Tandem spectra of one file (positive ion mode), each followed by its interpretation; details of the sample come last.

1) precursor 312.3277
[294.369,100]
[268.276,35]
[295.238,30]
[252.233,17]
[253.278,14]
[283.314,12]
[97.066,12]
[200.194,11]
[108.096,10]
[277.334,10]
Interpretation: Best ion formula, uncertain: C20H42NO+. A better scan would help confirm this. Some main peaks are unassigned, so the spectrum may be mixed. It comes off at 603 s.

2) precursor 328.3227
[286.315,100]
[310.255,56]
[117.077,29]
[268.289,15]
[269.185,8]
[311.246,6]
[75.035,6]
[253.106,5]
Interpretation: Best ion formula, uncertain: C20H42NO2+. Some main peaks are unassigned, so the spectrum may be mixed. It comes off at 619 s.

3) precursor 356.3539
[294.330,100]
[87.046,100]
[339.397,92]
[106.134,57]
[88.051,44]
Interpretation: Composition C22H46NO2+; not identified further. Some main peaks are unassigned, so the spectrum may be mixed. It comes off at 658 s.

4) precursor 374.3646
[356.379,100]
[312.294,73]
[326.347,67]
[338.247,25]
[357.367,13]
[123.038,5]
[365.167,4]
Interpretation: Best ion formula, uncertain: C22H48NO3+. Some main peaks are unassigned, so the spectrum may be mixed. It comes off at 597 s.

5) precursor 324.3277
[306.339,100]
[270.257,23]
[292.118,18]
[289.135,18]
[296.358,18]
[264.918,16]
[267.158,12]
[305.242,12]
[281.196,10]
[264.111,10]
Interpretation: Best ion formula, uncertain: C21H42NO+. A better scan would help confirm this. Some main peaks are unassigned, so the spectrum may be mixed. It comes off at 595 s.

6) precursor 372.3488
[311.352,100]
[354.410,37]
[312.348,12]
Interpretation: Composition C22H46NO3+; not identified further. A better scan would help confirm this. It comes off at 661 s.

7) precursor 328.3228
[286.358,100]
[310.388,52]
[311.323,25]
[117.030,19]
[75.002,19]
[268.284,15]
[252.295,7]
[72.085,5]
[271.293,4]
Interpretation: Best ion formula, uncertain: C20H42NO2+. A better scan would help confirm this. Some main peaks are unassigned, so the spectrum may be mixed. It comes off at 648 s.

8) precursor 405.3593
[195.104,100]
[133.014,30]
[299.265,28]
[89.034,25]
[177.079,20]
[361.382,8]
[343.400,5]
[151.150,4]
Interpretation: Composition C23H49O5+; not identified further. A better scan would help confirm this. Some main peaks are unassigned, so the spectrum may be mixed. It comes off at 628 s.

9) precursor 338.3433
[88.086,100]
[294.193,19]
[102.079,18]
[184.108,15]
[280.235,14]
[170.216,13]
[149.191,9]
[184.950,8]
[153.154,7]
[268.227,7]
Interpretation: Best ion formula, uncertain: C22H44NO+. A better scan would help confirm this. Some main peaks are unassigned, so the spectrum may be mixed. It comes off at 660 s.

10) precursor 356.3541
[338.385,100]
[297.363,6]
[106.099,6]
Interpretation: Composition C22H46NO2+; not identified further. Some main peaks are unassigned, so the spectrum may be mixed. It comes off at 598 s.

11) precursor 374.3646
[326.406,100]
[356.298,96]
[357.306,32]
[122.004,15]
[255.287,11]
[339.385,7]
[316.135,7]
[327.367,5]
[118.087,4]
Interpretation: Best ion formula, uncertain: C22H48NO3+. A better scan would help confirm this. Some main peaks are unassigned, so the spectrum may be mixed. It comes off at 618 s.

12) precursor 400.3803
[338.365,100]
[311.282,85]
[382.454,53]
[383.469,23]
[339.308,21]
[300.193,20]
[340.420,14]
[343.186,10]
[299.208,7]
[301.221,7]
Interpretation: Best ion formula, uncertain: C24H50NO3+. It comes off at 619 s.

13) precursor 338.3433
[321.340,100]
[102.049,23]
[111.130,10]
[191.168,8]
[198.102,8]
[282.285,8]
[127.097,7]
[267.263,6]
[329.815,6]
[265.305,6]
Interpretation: Best ion formula, uncertain: C22H44NO+. It comes off at 591 s.

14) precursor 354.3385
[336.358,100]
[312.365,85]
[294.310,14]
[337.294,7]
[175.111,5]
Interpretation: Best ion formula, uncertain: C22H44NO2+. A better scan would help confirm this. Some main peaks are unassigned, so the spectrum may be mixed. It comes off at 603 s.

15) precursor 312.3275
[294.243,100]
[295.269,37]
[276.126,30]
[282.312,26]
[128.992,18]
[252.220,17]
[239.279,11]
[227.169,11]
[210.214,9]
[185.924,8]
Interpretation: Best ion formula, uncertain: C20H42NO+. A better scan would help confirm this. Some main peaks are unassigned, so the spectrum may be mixed. It comes off at 624 s.

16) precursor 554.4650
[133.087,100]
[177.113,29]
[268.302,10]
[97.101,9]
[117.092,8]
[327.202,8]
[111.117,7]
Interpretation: Ion C29H64NO8+, likely [M+NH4]+ of C29H60O8; structure open. A better scan would help confirm this. It comes off at 587 s.
Fragment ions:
- 97.101 = C7H13+
- 111.117 = C8H15+
- 117.092 = C6H13O2+
- 327.202 = C14H31O8+
Structure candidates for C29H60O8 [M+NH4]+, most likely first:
- 0.30 CCCCCCCCCCCCCCCOCCOCCOCCOCCOCCOCCOCCO
- 0.03 CC(C)CCCC(C)CCCC(C)CCOCCOCCOCCOCCOCCOCCOCCO
- 0.67 none of these

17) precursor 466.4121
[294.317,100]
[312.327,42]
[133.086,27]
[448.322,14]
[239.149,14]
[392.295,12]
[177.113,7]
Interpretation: Best ion formula, uncertain: C25H56NO6+. Some main peaks are unassigned, so the spectrum may be mixed. It comes off at 614 s.

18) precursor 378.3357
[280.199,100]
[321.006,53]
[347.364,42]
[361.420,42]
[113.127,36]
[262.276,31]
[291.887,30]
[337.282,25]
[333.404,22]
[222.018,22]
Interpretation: Composition C22H45NNaO2+; not identified further. Another ion of the same compound would help confirm this. Some main peaks are unassigned, so the spectrum may be mixed. It comes off at 586 s.

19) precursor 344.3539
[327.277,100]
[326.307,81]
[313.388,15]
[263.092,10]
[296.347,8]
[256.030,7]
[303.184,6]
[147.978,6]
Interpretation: Best ion formula, uncertain: C21H46NO2+. Some main peaks are unassigned, so the spectrum may be mixed. It comes off at 636 s.

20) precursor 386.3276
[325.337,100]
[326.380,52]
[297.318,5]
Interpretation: Composition C22H44NO4+; not identified further. It comes off at 599 s.

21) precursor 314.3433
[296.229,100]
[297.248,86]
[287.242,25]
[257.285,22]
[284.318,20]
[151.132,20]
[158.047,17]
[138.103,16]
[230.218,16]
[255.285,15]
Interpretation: Best ion formula, uncertain: C20H44NO+. A better scan would help confirm this. Some main peaks are unassigned, so the spectrum may be mixed. It comes off at 649 s.

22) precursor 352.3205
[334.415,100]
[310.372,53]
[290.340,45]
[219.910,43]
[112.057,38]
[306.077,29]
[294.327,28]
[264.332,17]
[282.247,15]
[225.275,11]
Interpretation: Composition C20H43NNaO2+; not identified further. Another ion of the same compound would help confirm this. Some main peaks are unassigned, so the spectrum may be mixed. It comes off at 607 s.

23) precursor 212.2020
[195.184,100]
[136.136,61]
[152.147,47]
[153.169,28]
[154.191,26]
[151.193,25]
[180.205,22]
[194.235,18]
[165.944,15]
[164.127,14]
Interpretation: Best ion formula, uncertain: C13H26NO+. A better scan would help confirm this. Some main peaks are unassigned, so the spectrum may be mixed. It comes off at 639 s.

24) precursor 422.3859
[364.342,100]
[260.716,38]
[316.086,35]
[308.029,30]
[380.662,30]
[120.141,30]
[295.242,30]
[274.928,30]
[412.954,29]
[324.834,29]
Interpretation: Best ion formula, uncertain: C23H52NO5+. A better scan would help confirm this. It comes off at 628 s.

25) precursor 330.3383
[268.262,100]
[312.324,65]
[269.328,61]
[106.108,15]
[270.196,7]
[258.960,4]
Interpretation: Composition C20H44NO2+; not identified further. A better scan would help confirm this. It comes off at 635 s.

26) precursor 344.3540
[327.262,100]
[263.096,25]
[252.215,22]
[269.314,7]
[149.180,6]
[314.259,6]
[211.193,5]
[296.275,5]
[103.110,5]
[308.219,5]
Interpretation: Best ion formula, uncertain: C21H46NO2+. A better scan would help confirm this. Some main peaks are unassigned, so the spectrum may be mixed. It comes off at 606 s.

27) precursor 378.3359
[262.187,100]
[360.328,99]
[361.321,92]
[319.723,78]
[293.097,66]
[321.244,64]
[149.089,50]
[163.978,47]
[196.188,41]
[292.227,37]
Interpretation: Best ion formula, uncertain: C22H45NNaO2+. Another ion of the same compound would help confirm this. Some main peaks are unassigned, so the spectrum may be mixed. It comes off at 636 s.

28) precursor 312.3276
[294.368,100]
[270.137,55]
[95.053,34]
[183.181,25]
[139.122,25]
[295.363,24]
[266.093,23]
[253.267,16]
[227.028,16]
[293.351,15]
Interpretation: Best ion formula, uncertain: C20H42NO+. A better scan would help confirm this. Some main peaks are unassigned, so the spectrum may be mixed. It comes off at 654 s.

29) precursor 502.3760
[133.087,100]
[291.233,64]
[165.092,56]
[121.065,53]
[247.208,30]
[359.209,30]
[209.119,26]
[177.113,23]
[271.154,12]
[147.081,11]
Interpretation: Tentatively CCCCCCCCCc1ccc(OCCOCCOCCOCCOCCOCCO)cc1 or a related isomer (C27H48O7, [M+NH4]+). It comes off at 637 s.
Fragment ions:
- 121.065 = C8H9O+
- 147.081 = C10H11O+
- 165.092 = C10H13O2+
- 209.119 = C12H17O3+
- 247.208 = C17H27O+
- 271.154 = C14H23O5+
- 359.209 = C18H31O7+
Structure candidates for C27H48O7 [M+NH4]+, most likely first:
- 0.37 CCCCCCCCCc1ccc(OCCOCCOCCOCCOCCOCCO)cc1
- 0.29 CCCCCCC(C)(C)c1ccc(OCCOCCOCCOCCOCCOCCO)cc1
- 0.04 CCC(C)CCC(CC)c1ccc(OCCOCCOCCOCCOCCOCCO)cc1
- 0.30 none of these

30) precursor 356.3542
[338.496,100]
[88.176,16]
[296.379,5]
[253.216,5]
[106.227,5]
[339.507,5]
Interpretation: Composition C22H46NO2+; not identified further. A better scan would help confirm this. Some main peaks are unassigned, so the spectrum may be mixed. It comes off at 638 s.

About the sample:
Organism: Homo sapiens
Instrument: LTQ Orbitrap Velos
This injection: treatment: viral protein orf10 plasmid; time: 48 h; strain: HEK293T; material: cells
Data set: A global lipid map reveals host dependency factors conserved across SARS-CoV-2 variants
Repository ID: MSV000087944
